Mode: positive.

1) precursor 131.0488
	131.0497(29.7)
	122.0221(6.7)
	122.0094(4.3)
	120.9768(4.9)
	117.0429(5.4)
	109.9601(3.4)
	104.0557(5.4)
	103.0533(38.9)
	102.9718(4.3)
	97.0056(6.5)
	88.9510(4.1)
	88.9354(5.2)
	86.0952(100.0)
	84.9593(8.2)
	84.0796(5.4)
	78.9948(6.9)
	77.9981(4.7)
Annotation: Losses from the precursor: CO to 103.0533. Small ions: 103.0533 C8H7+. Observed at 33 s.

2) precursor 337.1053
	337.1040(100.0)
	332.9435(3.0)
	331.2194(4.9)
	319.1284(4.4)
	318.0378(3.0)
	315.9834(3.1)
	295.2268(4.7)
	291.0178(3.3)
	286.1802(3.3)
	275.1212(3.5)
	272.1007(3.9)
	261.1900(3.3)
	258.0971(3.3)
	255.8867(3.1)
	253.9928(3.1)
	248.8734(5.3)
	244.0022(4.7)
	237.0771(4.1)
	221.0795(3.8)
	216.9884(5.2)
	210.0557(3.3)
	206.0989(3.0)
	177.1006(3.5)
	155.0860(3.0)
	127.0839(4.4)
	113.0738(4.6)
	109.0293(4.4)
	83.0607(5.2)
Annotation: Best ion formula, uncertain: C18H18NaO5+. This ion alone may not settle the call. Observed at 35 s.

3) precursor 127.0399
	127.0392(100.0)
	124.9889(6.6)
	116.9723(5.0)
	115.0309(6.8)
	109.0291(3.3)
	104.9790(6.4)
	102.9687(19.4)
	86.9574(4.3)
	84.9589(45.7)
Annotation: Reads as inorganic or metal-containing ion. (p = 0.80). Observed at 37 s.

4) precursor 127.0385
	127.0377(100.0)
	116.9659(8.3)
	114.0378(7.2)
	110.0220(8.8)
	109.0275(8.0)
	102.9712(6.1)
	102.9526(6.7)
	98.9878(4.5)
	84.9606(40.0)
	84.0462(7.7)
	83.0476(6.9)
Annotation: Best ion formula, uncertain: C6H7O3+. This scan alone may not settle the call. Observed at 39 s.

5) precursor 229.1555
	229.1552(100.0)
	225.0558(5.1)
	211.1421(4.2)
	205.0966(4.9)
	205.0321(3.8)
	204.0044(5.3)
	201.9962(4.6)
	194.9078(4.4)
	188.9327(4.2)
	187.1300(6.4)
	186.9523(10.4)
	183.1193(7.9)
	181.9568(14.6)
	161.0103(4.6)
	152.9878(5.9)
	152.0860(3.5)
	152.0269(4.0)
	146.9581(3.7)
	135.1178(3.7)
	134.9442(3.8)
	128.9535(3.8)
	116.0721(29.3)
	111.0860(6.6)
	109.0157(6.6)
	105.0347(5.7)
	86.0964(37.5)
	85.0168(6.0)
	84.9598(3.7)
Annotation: Best ion formula, uncertain: C11H21N2O3+. Observed at 50 s.

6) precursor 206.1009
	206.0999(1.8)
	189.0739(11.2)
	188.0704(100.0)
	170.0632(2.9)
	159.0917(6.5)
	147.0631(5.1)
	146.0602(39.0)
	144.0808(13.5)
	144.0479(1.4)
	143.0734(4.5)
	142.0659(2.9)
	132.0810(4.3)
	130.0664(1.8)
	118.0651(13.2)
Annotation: Small ions: 144.0808 C10H10N+, 118.0651 C8H8N+. Observed at 59 s.

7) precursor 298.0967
	298.0975(27.9) (C11H16N5O3S+ (precursor))
	286.8731(1.2)
	275.0420(1.4)
	274.0748(1.6)
	267.1092(1.3)
	257.2469(1.4)
	251.0469(1.1)
	250.9474(1.8)
	247.0000(2.0)
	236.9229(1.1)
	229.0926(1.3)
	229.0074(1.3)
	224.9189(1.8)
	221.1890(1.8)
	220.9342(1.3)
	218.9318(1.2)
	197.9722(1.2)
	166.0864(1.1)
	163.0457(4.3)
	145.0327(1.9)
	138.0639(1.3)
	138.0224(1.1)
	137.0645(12.1)
	136.0619(100.0) (C5H6N5+)
	121.0991(1.3)
	120.0687(1.1)
	119.0379(4.8)
	116.9875(1.2)
Annotation: Tentatively 5'-methylthioadenosine, CSCC1OC(n2cnc3c(N)ncnc32)C(O)C1O or a related isomer (C11H15N5O3S, [M+H]+). This scan alone may not settle the call. (p = 0.59). Observed at 63 s.
Candidates for C11H15N5O3S [M+H]+, with the chance of each: 5'-methylthioadenosine, CSCC1OC(n2cnc3c(N)ncnc32)C(O)C1O (0.21); something else (0.79)

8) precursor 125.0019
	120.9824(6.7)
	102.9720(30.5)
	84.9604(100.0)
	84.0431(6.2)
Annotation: Reads as inorganic or metal-containing ion. (p = 0.80). Observed at 80 s.

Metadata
Organism: Homo sapiens
Instrument: impact
Study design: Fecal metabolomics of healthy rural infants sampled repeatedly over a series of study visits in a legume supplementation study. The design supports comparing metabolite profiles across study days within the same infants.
Extract: ethanol-water (9:1)
Method: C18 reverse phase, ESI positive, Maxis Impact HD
Time: day 12
Material: feces
Clinical group: healthy
Project: Malawi Legume Study
